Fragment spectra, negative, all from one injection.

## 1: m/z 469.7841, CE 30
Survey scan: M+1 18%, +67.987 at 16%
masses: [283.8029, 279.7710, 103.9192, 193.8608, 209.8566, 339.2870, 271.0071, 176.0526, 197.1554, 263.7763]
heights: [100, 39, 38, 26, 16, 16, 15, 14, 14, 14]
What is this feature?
Reads as inorganic or metal-containing ion. (p = 0.80). Elutes at 2265 s.

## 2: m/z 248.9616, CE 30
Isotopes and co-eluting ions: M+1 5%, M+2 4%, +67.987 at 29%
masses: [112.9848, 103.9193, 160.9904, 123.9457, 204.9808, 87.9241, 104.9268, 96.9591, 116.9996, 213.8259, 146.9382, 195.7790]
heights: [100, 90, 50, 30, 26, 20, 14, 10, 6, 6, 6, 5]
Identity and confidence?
Reads as inorganic or metal-containing ion. (p = 0.80). Elutes at 2281 s.

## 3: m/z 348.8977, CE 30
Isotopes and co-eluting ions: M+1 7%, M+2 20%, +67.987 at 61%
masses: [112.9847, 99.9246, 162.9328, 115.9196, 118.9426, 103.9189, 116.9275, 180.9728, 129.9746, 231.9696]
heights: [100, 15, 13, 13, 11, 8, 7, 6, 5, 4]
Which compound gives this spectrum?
Reads as inorganic or metal-containing ion. (p = 0.80). Elutes at 2290 s.

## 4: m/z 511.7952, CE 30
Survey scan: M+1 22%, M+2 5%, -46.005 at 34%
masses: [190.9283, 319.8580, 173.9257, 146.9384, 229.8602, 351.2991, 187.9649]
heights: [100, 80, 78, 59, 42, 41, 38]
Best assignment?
Reads as inorganic or metal-containing ion. (p = 0.65). Elutes at 2290 s.

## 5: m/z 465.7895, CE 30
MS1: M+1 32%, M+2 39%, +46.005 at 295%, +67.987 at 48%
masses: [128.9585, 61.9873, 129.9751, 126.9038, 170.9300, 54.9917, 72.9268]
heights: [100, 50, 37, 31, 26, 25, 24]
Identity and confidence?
Reads as inorganic or metal-containing ion. (p = 0.65). Elutes at 2291 s.

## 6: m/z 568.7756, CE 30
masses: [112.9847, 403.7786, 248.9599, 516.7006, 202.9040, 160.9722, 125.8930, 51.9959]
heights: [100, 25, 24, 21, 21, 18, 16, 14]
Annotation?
Reads as inorganic or metal-containing ion. (p = 0.65). Elutes at 2292 s.

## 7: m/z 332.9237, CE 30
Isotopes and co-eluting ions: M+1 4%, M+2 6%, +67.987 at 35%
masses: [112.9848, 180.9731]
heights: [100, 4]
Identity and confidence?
Reads as inorganic or metal-containing ion. (p = 0.65). Elutes at 2292 s.

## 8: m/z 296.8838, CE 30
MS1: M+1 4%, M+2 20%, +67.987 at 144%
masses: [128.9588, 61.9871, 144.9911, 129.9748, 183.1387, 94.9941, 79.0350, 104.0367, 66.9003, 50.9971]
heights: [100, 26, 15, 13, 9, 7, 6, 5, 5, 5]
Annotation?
Reads as inorganic or metal-containing ion. (p = 0.80). Elutes at 2297 s.

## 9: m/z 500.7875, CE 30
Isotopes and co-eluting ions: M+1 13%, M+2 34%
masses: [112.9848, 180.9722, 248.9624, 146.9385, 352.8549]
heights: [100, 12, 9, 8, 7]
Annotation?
Reads as inorganic or metal-containing ion. (p = 0.80). Elutes at 2303 s.

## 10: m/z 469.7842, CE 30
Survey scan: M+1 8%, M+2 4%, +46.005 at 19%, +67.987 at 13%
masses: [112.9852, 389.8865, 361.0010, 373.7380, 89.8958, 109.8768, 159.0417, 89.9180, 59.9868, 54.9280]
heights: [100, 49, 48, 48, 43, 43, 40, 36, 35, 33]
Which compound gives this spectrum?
Reads as inorganic or metal-containing ion. (p = 0.65). Elutes at 2303 s.

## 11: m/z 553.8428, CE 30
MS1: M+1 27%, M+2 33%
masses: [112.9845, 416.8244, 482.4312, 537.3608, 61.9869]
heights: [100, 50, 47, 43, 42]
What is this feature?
Reads as inorganic or metal-containing ion. (p = 0.65). Elutes at 2303 s.

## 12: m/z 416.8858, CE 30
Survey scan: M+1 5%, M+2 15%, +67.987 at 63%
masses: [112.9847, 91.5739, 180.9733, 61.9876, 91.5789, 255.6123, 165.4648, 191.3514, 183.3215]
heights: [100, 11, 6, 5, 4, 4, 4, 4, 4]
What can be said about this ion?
Probably not a sample metabolite as such: salt cluster ion, C6H6O12Na3K2-. (p = 0.88). Elutes at 2313 s.

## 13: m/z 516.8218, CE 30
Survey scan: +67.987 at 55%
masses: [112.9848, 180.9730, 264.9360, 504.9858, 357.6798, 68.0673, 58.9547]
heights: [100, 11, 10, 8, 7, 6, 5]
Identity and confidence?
Reads as inorganic or metal-containing ion. (p = 0.80). Elutes at 2315 s.

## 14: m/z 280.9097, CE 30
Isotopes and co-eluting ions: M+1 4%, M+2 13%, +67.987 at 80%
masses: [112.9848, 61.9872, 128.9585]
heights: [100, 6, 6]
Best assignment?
Reads as inorganic or metal-containing ion. (p = 0.80). Elutes at 2319 s.

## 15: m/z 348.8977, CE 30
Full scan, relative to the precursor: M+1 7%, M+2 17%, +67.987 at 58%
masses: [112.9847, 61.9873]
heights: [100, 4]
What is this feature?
Probably not a sample metabolite as such: salt cluster ion, C5H3O8F3NaK2-. (p = 0.91). Elutes at 2322 s.

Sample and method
Source given for the study: Reticulitermes speratus
MS platform: Q Exactive
Sample: organism: Reticulitermes speratus; tissue: King food; isolate: KF_MT548
Accession: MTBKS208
